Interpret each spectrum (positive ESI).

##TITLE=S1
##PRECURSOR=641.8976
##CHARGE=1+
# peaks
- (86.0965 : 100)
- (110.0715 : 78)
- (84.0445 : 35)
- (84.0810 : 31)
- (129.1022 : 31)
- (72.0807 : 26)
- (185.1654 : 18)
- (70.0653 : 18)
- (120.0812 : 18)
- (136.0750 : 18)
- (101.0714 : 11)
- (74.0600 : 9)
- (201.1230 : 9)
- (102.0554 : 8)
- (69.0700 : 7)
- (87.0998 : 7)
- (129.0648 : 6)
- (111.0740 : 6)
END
Small ions: 129.1022 C6H13N2O+, 120.0812 C8H10N+, 110.0715 C5H8N3+, 102.0554 C4H8NO2+, 101.0714 C4H9N2O+, 86.0965 C5H12N+, 84.0810 C5H10N+, 84.0445 C4H6NO+, 74.0600 C3H8NO+, 72.0807 C4H10N+, 70.0653 C4H8N+, 69.0700 C5H9+. Possible markers: 120.0812 (phenylalanine immonium), 110.0715 (histidine immonium), 86.0965 (leucine or isoleucine immonium). The spectrum may be mixed. tR 7.8 min. Energy setting: 32.

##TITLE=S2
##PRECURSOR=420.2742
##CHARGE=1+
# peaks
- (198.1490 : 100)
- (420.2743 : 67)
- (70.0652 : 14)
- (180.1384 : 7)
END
Ion formula probably C24H38NO5+. Estimated probability 0.66. tR 7.8 min. Energy setting: 32.
Peaks:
70.0652 C4H8N+
180.1384 C11H18NO+
198.1490 C11H20NO2+
420.2743 precursor

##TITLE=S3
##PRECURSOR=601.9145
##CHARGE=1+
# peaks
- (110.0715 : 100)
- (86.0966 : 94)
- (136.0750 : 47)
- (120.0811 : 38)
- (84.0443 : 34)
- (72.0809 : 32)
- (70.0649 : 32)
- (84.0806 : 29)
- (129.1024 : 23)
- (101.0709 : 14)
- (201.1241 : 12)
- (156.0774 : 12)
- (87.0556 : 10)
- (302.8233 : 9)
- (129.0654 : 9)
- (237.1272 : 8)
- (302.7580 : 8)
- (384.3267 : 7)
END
Small ions: 129.1024 C6H13N2O+, 129.0654 C5H9N2O2+, 120.0811 C8H10N+, 110.0715 C5H8N3+, 101.0709 C4H9N2O+, 87.0556 C3H7N2O+, 86.0966 C5H12N+, 84.0806 C5H10N+, 84.0443 C4H6NO+, 72.0809 C4H10N+, 70.0649 C4H8N+. Possible markers: 120.0811 (phenylalanine immonium), 110.0715 (histidine immonium), 86.0966 (leucine or isoleucine immonium). The spectrum may be mixed. tR 7.8 min. Energy setting: 32.

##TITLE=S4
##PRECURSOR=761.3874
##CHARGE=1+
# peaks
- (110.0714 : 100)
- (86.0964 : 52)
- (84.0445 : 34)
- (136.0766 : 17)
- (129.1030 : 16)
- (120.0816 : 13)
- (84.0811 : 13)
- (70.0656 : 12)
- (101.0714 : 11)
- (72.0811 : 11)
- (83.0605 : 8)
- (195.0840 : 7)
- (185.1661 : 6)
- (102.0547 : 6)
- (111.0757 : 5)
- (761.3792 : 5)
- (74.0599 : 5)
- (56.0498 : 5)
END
Small ions: 110.0714 C5H8N3+, 102.0547 C4H8NO2+, 101.0714 C4H9N2O+, 86.0964 C5H12N+, 84.0811 C5H10N+, 84.0445 C4H6NO+, 83.0605 C4H7N2+, 74.0599 C3H8NO+, 72.0811 C4H10N+, 70.0656 C4H8N+. Possible markers: 110.0714 (histidine immonium), 86.0964 (leucine or isoleucine immonium), 84.0445 (glutamate or glutamine fragment). The spectrum may be mixed. tR 7.8 min. Energy setting: 32.

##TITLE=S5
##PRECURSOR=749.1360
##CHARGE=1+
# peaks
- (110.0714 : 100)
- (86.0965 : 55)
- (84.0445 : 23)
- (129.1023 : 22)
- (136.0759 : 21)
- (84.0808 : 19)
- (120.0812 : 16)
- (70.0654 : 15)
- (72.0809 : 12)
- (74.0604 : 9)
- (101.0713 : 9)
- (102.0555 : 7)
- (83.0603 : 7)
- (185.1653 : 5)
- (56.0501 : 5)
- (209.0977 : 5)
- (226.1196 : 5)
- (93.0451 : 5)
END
Small ions: 136.0759 C8H10NO+, 129.1023 C6H13N2O+, 120.0812 C8H10N+, 110.0714 C5H8N3+, 102.0555 C4H8NO2+, 101.0713 C4H9N2O+, 86.0965 C5H12N+, 84.0808 C5H10N+, 84.0445 C4H6NO+, 83.0603 C4H7N2+, 74.0604 C3H8NO+, 72.0809 C4H10N+, 70.0654 C4H8N+. Possible markers: 136.0759 (tyrosine immonium), 120.0812 (phenylalanine immonium), 110.0714 (histidine immonium). The spectrum may be mixed. tR 7.8 min. Energy setting: 32.

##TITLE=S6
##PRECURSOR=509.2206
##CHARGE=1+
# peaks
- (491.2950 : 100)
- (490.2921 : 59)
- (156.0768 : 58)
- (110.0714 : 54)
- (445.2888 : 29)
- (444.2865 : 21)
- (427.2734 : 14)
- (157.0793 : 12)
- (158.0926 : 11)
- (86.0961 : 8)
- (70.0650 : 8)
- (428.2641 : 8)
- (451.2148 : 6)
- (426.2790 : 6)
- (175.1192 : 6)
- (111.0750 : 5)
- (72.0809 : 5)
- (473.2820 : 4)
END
Small ions: 158.0926 C6H12N3O2+, 156.0768 C6H10N3O2+, 110.0714 C5H8N3+, 86.0961 C5H12N+, 70.0650 C4H8N+. Possible markers: 110.0714 (histidine immonium). The spectrum may be mixed. tR 7.8 min. Energy setting: 32.

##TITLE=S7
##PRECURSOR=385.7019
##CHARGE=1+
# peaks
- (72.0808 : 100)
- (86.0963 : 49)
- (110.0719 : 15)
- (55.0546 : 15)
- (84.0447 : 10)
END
Small ions: 86.0963 C5H12N+, 84.0447 C4H6NO+, 72.0808 C4H10N+, 55.0546 C4H7+. Possible markers: 86.0963 (leucine or isoleucine immonium). tR 7.8 min. Energy setting: 32.

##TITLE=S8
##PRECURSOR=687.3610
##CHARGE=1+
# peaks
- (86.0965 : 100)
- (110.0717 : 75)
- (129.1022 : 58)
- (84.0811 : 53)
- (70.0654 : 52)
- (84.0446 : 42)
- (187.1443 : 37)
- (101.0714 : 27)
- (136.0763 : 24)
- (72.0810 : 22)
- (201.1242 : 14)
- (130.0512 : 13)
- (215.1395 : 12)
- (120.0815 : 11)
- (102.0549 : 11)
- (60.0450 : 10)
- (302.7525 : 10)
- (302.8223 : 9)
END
Small ions: 136.0763 C8H10NO+, 129.1022 C6H13N2O+, 120.0815 C8H10N+, 110.0717 C5H8N3+, 102.0549 C4H8NO2+, 101.0714 C4H9N2O+, 86.0965 C5H12N+, 84.0811 C5H10N+, 84.0446 C4H6NO+, 72.0810 C4H10N+, 70.0654 C4H8N+, 60.0450 C2H6NO+. Possible markers: 136.0763 (tyrosine immonium), 110.0717 (histidine immonium), 86.0965 (leucine or isoleucine immonium). tR 7.8 min. Energy setting: 32.

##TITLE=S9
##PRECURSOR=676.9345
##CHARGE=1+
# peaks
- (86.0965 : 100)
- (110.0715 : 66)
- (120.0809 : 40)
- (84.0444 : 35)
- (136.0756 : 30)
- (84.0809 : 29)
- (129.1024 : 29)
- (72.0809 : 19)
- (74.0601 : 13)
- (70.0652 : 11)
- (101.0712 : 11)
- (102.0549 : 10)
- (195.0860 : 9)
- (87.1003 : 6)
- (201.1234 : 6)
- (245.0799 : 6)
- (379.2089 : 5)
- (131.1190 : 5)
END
Small ions: 136.0756 C8H10NO+, 129.1024 C6H13N2O+, 120.0809 C8H10N+, 110.0715 C5H8N3+, 102.0549 C4H8NO2+, 101.0712 C4H9N2O+, 86.0965 C5H12N+, 84.0809 C5H10N+, 84.0444 C4H6NO+, 74.0601 C3H8NO+, 72.0809 C4H10N+, 70.0652 C4H8N+. Possible markers: 136.0756 (tyrosine immonium), 120.0809 (phenylalanine immonium), 110.0715 (histidine immonium). The spectrum may be mixed. tR 7.8 min. Energy setting: 32.

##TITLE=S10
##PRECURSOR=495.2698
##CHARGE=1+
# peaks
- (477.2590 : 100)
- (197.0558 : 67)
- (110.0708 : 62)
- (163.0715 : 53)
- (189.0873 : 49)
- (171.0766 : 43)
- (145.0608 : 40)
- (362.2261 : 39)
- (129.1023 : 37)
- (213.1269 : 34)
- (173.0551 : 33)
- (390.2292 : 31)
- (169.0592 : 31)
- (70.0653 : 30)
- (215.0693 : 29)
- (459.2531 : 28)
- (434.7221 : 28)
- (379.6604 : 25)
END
Neutral losses: H2O to 477.2590. Small ions: 171.0766 C7H11N2O3+, 145.0608 C5H9N2O3+, 129.1023 C6H13N2O+, 110.0708 C5H8N3+, 70.0653 C4H8N+. Possible markers: 110.0708 (histidine immonium), 70.0653 (proline immonium). tR 7.8 min. Energy setting: 32.

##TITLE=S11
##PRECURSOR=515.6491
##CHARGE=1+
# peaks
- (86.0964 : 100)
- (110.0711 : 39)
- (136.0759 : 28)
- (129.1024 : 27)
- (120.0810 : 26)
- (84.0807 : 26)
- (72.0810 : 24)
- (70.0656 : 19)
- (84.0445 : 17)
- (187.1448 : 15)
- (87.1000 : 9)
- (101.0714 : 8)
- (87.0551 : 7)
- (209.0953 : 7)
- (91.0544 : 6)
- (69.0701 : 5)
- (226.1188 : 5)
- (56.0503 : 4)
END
Small ions: 136.0759 C8H10NO+, 129.1024 C6H13N2O+, 120.0810 C8H10N+, 110.0711 C5H8N3+, 101.0714 C4H9N2O+, 91.0544 C7H7+, 87.0551 C3H7N2O+, 86.0964 C5H12N+, 84.0807 C5H10N+, 84.0445 C4H6NO+, 72.0810 C4H10N+, 70.0656 C4H8N+, 69.0701 C5H9+. Possible markers: 136.0759 (tyrosine immonium), 120.0810 (phenylalanine immonium), 110.0711 (histidine immonium). tR 7.8 min. Energy setting: 32.

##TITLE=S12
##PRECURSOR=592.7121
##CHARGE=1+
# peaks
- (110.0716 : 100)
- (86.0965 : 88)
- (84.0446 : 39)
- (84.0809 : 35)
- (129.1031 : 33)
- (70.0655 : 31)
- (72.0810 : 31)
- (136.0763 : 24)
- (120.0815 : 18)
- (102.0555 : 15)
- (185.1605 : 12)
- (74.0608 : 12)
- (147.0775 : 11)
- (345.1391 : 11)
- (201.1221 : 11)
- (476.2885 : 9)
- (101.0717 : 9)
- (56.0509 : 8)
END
Small ions: 136.0763 C8H10NO+, 120.0815 C8H10N+, 110.0716 C5H8N3+, 102.0555 C4H8NO2+, 86.0965 C5H12N+, 84.0809 C5H10N+, 84.0446 C4H6NO+, 72.0810 C4H10N+, 70.0655 C4H8N+. Possible markers: 136.0763 (tyrosine immonium), 120.0815 (phenylalanine immonium), 110.0716 (histidine immonium). The spectrum may be mixed. tR 7.8 min. Energy setting: 32.

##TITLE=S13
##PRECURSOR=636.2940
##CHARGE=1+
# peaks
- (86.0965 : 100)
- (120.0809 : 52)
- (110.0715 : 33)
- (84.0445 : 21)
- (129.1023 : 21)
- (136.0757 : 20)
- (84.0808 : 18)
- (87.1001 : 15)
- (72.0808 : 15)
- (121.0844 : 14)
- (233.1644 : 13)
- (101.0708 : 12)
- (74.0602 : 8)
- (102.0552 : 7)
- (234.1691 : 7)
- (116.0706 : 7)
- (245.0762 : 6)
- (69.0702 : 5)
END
Small ions: 136.0757 C8H10NO+, 129.1023 C6H13N2O+, 120.0809 C8H10N+, 116.0706 C5H10NO2+, 110.0715 C5H8N3+, 102.0552 C4H8NO2+, 101.0708 C4H9N2O+, 86.0965 C5H12N+, 84.0808 C5H10N+, 84.0445 C4H6NO+, 74.0602 C3H8NO+, 72.0808 C4H10N+, 69.0702 C5H9+. Possible markers: 136.0757 (tyrosine immonium), 120.0809 (phenylalanine immonium), 110.0715 (histidine immonium). The spectrum may be mixed. tR 7.7 min. Energy setting: 32.

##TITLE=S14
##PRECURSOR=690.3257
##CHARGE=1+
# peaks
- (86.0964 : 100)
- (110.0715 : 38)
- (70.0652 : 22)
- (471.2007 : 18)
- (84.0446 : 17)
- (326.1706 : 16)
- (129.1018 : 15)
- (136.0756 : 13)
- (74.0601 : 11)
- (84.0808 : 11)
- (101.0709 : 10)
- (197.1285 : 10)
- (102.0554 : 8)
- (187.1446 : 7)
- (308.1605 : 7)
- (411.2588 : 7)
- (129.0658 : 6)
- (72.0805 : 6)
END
Small ions: 136.0756 C8H10NO+, 129.0658 C5H9N2O2+, 110.0715 C5H8N3+, 102.0554 C4H8NO2+, 101.0709 C4H9N2O+, 86.0964 C5H12N+, 84.0808 C5H10N+, 84.0446 C4H6NO+, 74.0601 C3H8NO+, 72.0805 C4H10N+, 70.0652 C4H8N+. Possible markers: 110.0715 (histidine immonium), 86.0964 (leucine or isoleucine immonium), 84.0446 (glutamate or glutamine fragment). tR 7.8 min. Energy setting: 32.

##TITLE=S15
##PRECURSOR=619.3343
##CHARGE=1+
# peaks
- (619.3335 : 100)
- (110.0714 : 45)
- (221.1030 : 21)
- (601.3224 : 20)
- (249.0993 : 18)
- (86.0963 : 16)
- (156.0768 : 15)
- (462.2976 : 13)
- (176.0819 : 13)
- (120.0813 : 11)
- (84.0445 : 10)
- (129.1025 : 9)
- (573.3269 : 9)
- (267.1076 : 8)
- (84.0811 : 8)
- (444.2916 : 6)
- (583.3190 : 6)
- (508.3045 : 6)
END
Candidate ion formulas, none certain: C31H47N4O9+ (score 0.47, explains 93%). Small ions: 156.0768 C6H10N3O2+, 129.1025 C6H13N2O+, 120.0813 C8H10N+, 110.0714 C5H8N3+, 86.0963 C5H12N+, 84.0811 C5H10N+, 84.0445 C4H6NO+. Possible markers: 120.0813 (phenylalanine immonium), 110.0714 (histidine immonium), 86.0963 (leucine or isoleucine immonium). tR 7.8 min. Energy setting: 32.

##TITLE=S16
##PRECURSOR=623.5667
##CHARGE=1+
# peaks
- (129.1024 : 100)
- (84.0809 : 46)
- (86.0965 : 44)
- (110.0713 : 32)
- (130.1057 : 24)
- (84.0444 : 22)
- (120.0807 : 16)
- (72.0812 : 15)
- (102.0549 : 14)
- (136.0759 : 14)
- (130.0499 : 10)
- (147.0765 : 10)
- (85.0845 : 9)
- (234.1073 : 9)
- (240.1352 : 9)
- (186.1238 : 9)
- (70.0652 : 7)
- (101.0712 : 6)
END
Small ions: 147.0765 C5H11N2O3+, 136.0759 C8H10NO+, 130.0499 C5H8NO3+, 129.1024 C6H13N2O+, 120.0807 C8H10N+, 110.0713 C5H8N3+, 102.0549 C4H8NO2+, 101.0712 C4H9N2O+, 86.0965 C5H12N+, 84.0809 C5H10N+, 84.0444 C4H6NO+, 72.0812 C4H10N+, 70.0652 C4H8N+. Possible markers: 120.0807 (phenylalanine immonium), 110.0713 (histidine immonium), 86.0965 (leucine or isoleucine immonium). The spectrum may be mixed. tR 7.8 min. Energy setting: 32.

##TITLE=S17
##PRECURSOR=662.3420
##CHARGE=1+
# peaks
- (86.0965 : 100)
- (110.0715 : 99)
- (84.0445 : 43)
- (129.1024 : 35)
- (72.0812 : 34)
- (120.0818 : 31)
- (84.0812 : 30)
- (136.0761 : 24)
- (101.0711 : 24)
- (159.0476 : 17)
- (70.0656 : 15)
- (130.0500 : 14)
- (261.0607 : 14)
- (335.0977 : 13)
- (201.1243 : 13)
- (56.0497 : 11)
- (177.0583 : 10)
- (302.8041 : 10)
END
Small ions: 136.0761 C8H10NO+, 130.0500 C5H8NO3+, 129.1024 C6H13N2O+, 110.0715 C5H8N3+, 101.0711 C4H9N2O+, 86.0965 C5H12N+, 84.0812 C5H10N+, 84.0445 C4H6NO+, 72.0812 C4H10N+, 70.0656 C4H8N+, 56.0497 C3H6N+. Possible markers: 136.0761 (tyrosine immonium), 110.0715 (histidine immonium), 86.0965 (leucine or isoleucine immonium). The spectrum may be mixed. tR 7.8 min. Energy setting: 32.

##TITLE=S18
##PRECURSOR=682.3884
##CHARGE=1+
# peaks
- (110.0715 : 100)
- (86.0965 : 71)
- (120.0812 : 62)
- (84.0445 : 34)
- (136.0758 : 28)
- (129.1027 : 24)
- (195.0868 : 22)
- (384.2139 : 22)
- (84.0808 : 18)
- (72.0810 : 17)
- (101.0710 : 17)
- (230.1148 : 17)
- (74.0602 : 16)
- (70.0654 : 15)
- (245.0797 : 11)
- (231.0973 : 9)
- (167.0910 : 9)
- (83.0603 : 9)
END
Ion C30H52N9O9+, likely [M+H]+ of C30H51N9O9; structure open. Likely class: Polypeptides. A better scan would help confirm this. Estimated probability 0.87. tR 7.8 min. Energy setting: 32.
Peaks:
70.0654 C4H8N+
72.0810 C4H10N+
74.0602 C3H8NO+
83.0603 C4H7N2+
84.0445 C4H6NO+
84.0808 C5H10N+
86.0965 C5H12N+
101.0710 C4H9N2O+
110.0715 C5H8N3+
120.0812 C8H10N+
129.1027 C6H13N2O+
136.0758 C8H10NO+
167.0910 C6H15O5+
195.0868 C7H15O6+
230.1148 C10H12N7+
231.0973 C9H15N2O5+
245.0797 C12H11N3O3+•
Structure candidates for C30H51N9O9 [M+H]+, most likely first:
0.11 CCC(C)C(NC(=O)C(CCCNC(=N)N)NC(=O)C(NC(=O)C1CCC(=O)N1)C(C)C)C(=O)N1CCCC1C(=O)NC(CO)C(=O)O (in silico)
0.89 none of these

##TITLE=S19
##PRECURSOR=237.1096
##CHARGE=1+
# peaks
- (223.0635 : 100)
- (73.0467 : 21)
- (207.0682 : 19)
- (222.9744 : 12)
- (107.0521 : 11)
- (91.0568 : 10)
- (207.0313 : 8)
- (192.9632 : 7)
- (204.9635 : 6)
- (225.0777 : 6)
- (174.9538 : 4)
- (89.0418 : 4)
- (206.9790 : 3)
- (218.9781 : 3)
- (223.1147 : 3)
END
Reads as siloxane background ion. Estimated probability 0.95. The spectrum may be mixed. tR 7.9 min. Energy setting: 32.

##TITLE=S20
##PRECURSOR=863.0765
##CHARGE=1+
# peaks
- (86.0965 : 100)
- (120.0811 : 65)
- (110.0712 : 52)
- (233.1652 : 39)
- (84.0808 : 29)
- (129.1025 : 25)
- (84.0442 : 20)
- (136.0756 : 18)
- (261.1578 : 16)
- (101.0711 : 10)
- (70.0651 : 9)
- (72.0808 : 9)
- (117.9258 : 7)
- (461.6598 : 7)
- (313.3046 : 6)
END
Small ions: 136.0756 C8H10NO+, 129.1025 C6H13N2O+, 120.0811 C8H10N+, 110.0712 C5H8N3+, 101.0711 C4H9N2O+, 86.0965 C5H12N+, 84.0808 C5H10N+, 84.0442 C4H6NO+, 72.0808 C4H10N+, 70.0651 C4H8N+. Possible markers: 136.0756 (tyrosine immonium), 120.0811 (phenylalanine immonium), 110.0712 (histidine immonium). The spectrum may be mixed. tR 7.8 min. Energy setting: 32.

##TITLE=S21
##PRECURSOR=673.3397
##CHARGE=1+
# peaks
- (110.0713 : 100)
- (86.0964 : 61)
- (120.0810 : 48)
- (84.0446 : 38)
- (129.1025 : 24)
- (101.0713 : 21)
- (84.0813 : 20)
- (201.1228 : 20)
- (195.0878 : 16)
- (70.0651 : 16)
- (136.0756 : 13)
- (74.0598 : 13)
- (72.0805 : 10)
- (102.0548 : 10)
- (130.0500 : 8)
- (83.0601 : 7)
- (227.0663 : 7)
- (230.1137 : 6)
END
Small ions: 136.0756 C8H10NO+, 130.0500 C5H8NO3+, 129.1025 C6H13N2O+, 120.0810 C8H10N+, 110.0713 C5H8N3+, 102.0548 C4H8NO2+, 101.0713 C4H9N2O+, 86.0964 C5H12N+, 84.0813 C5H10N+, 84.0446 C4H6NO+, 83.0601 C4H7N2+, 74.0598 C3H8NO+, 72.0805 C4H10N+, 70.0651 C4H8N+. Possible markers: 120.0810 (phenylalanine immonium), 110.0713 (histidine immonium), 86.0964 (leucine or isoleucine immonium). The spectrum may be mixed. tR 7.8 min. Energy setting: 32.

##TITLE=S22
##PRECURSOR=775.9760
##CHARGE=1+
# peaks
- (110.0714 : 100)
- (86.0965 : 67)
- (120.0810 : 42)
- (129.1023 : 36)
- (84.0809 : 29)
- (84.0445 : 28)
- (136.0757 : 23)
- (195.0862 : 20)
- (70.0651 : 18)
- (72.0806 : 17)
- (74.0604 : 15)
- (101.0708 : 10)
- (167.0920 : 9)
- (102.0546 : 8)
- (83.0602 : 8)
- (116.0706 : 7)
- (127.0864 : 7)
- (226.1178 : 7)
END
Small ions: 136.0757 C8H10NO+, 129.1023 C6H13N2O+, 127.0864 C6H11N2O+, 120.0810 C8H10N+, 116.0706 C5H10NO2+, 110.0714 C5H8N3+, 102.0546 C4H8NO2+, 101.0708 C4H9N2O+, 86.0965 C5H12N+, 84.0809 C5H10N+, 84.0445 C4H6NO+, 83.0602 C4H7N2+, 74.0604 C3H8NO+, 72.0806 C4H10N+, 70.0651 C4H8N+. Possible markers: 136.0757 (tyrosine immonium), 120.0810 (phenylalanine immonium), 110.0714 (histidine immonium). The spectrum may be mixed. tR 7.8 min. Energy setting: 32.

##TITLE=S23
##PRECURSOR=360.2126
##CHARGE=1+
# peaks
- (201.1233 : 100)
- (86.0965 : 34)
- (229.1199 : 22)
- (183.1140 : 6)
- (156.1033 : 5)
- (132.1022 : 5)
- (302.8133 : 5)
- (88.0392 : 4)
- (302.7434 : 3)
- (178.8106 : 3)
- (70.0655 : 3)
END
[M+H]+ of C16H29N3O6; a weak lead is Asp-Leu-Ile, CCC(C)C(NC(=O)C(CC(C)C)NC(=O)C(N)CC(=O)O)C(=O)O or something close to it. Likely class: Polypeptides. Estimated probability 0.51. tR 7.8 min. Energy setting: 32.
Peaks:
86.0965 C5H12N+
88.0392 C3H6NO2+
132.1022 C6H14NO2+
201.1233 C9H17N2O3+ (loss of C7H13NO3)
Structure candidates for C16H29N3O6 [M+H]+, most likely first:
0.11 Asp-Ile-Ile, CCC(C)C(NC(=O)C(NC(=O)C(N)CC(=O)O)C(C)CC)C(=O)O
0.08 Asp-Leu-Ile, CCC(C)C(NC(=O)C(CC(C)C)NC(=O)C(N)CC(=O)O)C(=O)O
0.07 Asp-Leu-Leu, CC(C)CC(NC(=O)C(CC(C)C)NC(=O)C(N)CC(=O)O)C(=O)O
0.07 Asp-Ile-Leu, CCC(C)C(NC(=O)C(N)CC(=O)O)C(=O)NC(CC(C)C)C(=O)O
0.67 none of these

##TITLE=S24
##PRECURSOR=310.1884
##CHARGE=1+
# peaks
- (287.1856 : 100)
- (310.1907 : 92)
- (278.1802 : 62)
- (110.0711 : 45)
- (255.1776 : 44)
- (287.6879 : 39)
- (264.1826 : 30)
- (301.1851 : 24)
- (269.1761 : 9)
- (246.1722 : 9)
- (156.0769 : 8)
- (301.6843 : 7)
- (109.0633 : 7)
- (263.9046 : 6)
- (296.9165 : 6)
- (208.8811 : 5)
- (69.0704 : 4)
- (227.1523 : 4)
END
Neutral losses: CH2O2 to 264.1826. Small ions: 156.0769 C6H10N3O2+, 110.0711 C5H8N3+. Possible markers: 110.0711 (histidine immonium). tR 7.8 min. Energy setting: 32.

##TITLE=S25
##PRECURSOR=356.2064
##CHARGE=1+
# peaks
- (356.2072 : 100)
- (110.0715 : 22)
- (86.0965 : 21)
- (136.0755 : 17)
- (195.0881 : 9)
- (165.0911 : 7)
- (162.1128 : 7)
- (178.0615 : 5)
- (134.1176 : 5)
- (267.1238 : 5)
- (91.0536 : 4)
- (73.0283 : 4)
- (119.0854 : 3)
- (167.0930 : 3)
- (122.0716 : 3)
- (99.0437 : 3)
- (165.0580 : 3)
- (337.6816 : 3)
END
Ion formula probably C18H30NO6+. This spectrum alone may not be enough to confirm it. Estimated probability 0.53. tR 7.8 min. Energy setting: 32.
Peaks:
73.0283 C3H5O2+
91.0536 C7H7+
99.0437 C5H7O2+
119.0854 C9H11+
162.1128 C7H16NO3+ (loss of C11H14O3)
165.0580 C12H7N+•
165.0911 C10H13O2+ (loss of C8H17NO4)
267.1238 C14H19O5+ (loss of C4H11NO)
356.2072 precursor

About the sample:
Mass spectrometer: Thermo Q Exactive HF-X Orbitrap
Run type: pooled QC
Sample: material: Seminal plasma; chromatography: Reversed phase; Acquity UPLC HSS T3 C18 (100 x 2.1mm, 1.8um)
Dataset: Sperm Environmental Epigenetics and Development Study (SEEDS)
